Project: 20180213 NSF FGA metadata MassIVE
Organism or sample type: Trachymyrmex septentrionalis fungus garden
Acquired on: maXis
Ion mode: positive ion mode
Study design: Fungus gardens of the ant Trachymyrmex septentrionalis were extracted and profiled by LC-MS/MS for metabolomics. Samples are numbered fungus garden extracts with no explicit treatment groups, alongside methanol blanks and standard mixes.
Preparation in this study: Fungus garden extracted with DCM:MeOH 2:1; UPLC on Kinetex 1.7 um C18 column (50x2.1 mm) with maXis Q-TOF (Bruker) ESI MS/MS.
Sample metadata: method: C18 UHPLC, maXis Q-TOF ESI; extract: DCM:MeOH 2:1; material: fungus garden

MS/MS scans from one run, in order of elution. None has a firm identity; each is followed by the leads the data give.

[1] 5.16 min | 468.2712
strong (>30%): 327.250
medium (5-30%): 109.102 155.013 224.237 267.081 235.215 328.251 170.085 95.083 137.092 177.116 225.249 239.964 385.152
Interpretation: Likely formula C21H42NO8P ([M+H]+, ion C21H43NO8P+). Likely class: Glycerophospholipids. (p = 0.85).
Peak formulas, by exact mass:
327.250 C19H35O4+ (loss of C2H8NO4P)
224.237 C15H30N+
109.102 C8H13+

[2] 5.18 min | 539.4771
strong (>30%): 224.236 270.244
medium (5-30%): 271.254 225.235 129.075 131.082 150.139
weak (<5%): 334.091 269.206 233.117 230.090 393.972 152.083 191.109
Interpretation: Best ion formula, uncertain: C32H63N2O4+. (p = 0.64).
Peak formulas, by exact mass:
270.244 C16H32NO2+
233.117 C14H17O3+
224.236 C15H30N+
131.082 C5H11N2O2+

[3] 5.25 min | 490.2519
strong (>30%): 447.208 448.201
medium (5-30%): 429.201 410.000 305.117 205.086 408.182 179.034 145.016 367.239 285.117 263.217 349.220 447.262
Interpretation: A weak lead: PE 16:0, C21H42NO8P, [M+Na]+. This ion alone may not settle the call. (p = 0.54).
Peak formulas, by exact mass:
447.208 C19H37NaO8P+ (loss of C2H5N)
429.201 C19H35NaO7P+ (loss of C2H7NO)
367.239 C19H37NaO3P+ (loss of C2H5NO5)
205.086 C12H13O3+
179.034 C9H7O4+

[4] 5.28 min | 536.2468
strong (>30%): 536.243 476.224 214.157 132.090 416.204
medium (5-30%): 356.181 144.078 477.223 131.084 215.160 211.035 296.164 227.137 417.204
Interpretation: Mass differences fit C2H4O2 to 476.224, C6H12O6 to 356.181.

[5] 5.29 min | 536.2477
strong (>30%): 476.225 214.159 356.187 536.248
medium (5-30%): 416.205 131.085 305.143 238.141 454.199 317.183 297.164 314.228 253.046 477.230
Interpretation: Mass differences fit C2H4O2 to 476.225, C6H12O6 to 356.187. By mass alone: 131.085 C10H11+.

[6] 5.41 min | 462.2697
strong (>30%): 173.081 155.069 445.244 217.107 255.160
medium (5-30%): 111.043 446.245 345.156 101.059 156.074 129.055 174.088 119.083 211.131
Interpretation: Best ion formula, uncertain: C22H40NO9+. (p = 0.65).
Peak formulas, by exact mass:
445.244 C22H37O9+ (loss of NH3)
255.160 C14H23O4+
217.107 C10H17O5+
211.131 C12H19O3+
173.081 C8H13O4+
155.069 C8H11O3+
129.055 C6H9O3+
111.043 C6H7O2+
101.059 C5H9O2+

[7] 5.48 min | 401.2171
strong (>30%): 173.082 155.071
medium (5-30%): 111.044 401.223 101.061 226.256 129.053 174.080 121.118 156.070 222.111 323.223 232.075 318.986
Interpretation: By mass alone: 101.061 C5H9O2+.

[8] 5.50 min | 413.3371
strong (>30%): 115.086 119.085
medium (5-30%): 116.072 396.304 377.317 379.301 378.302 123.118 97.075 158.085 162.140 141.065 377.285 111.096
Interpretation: Likely formula C23H44N2O4 ([M+H]+, ion C23H45N2O4+). Likely class: Carboxylic acids and derivatives. (p = 0.87).
Peak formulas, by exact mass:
378.302 C23H40NO3+ (loss of H2O + NH3)
377.317 C23H41N2O2+ (loss of 2 H2O)
141.065 C6H9N2O2+
123.118 C9H15+
119.085 C9H11+
116.072 C5H10NO2+
115.086 C5H11N2O+
97.075 C5H9N2+
Ranked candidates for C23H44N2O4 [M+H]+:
2,5-bis(nonanoylamino)pentanoic acid, CCCCCCCCC(=O)NCCCC(NC(=O)CCCCCCCC)C(=O)O, p=0.14
CCCCCCCC(=O)CCCCCCCCCC(=O)NC(CCCN)C(=O)O (in silico), p=0.05
CCCCCCCCCC(=O)CCCCCCCC(=O)NC(CCCN)C(=O)O (in silico), p=0.05
none of these, p=0.76

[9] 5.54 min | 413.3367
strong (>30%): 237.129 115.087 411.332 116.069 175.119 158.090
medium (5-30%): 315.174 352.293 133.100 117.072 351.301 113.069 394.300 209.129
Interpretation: Likely formula C23H44N2O4 ([M+H]+, ion C23H45N2O4+). Some main peaks are unassigned, so the spectrum may be mixed.

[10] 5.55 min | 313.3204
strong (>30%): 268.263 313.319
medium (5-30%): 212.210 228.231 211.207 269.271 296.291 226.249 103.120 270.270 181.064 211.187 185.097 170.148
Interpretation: Likely formula C19H40N2O ([M+H]+, ion C19H41N2O+). (p = 0.84).
Peak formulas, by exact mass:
313.319 precursor
268.263 C17H34NO+ (loss of C2H7N)
228.231 C14H30NO+ (loss of C5H11N)
211.207 C14H27O+ (loss of C5H14N2)
Ranked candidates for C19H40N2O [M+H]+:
N-[3-(dimethylamino)propyl]tetradecanamide, CCCCCCCCCCCCCC(=O)NCCCN(C)C, p=0.30
N-[2-(dimethylamino)ethyl]pentadecanamide, CCCCCCCCCCCCCCC(=O)NCCN(C)C, p=0.06
none of these, p=0.64

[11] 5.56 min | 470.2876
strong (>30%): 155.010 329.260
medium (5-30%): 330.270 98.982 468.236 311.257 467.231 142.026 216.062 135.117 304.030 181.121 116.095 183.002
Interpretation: A weak lead: LPA 18:1;O, C21H41O8P, [M+NH4]+. (p = 0.58).
Peak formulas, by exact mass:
311.257 C19H35O3+ (loss of C2H10NO5P)
216.062 C5H15NO6P+
181.121 C11H17O2+
155.010 C3H8O5P+
135.117 C10H15+

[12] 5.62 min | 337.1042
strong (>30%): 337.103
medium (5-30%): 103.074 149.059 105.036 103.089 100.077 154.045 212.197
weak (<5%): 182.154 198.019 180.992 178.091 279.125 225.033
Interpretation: Ion formula C18H18NaO5+; adduct and structure open. This ion alone may not settle the call.

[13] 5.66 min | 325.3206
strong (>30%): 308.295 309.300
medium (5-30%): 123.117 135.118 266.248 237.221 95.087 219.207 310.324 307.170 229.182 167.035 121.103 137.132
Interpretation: A weak lead: FA 16:1 amide of putrescine, C20H40N2O, [M+H]+. (p = 0.75).
Peak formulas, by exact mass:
308.295 C20H38NO+ (loss of NH3)
266.248 C17H32NO+ (loss of C3H9N)
237.221 C16H29O+ (loss of C4H12N2)
137.132 C10H17+ (loss of C10H24N2O)
123.117 C9H15+

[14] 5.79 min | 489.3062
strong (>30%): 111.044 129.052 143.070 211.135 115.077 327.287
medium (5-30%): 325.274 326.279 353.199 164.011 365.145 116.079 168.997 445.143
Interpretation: Best ion formula, uncertain: C25H45O9+. Some main peaks are unassigned, so the spectrum may be mixed.

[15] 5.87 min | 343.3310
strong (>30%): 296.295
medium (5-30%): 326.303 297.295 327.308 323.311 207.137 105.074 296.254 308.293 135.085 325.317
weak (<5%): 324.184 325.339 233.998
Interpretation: Best ion formula, uncertain: C20H43N2O2+. (p = 0.84).
Peak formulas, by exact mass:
326.303 C20H40NO2+ (loss of NH3)
308.293 C20H38NO+ (loss of H2O + NH3)
296.295 C19H38NO+ (loss of CH5NO)
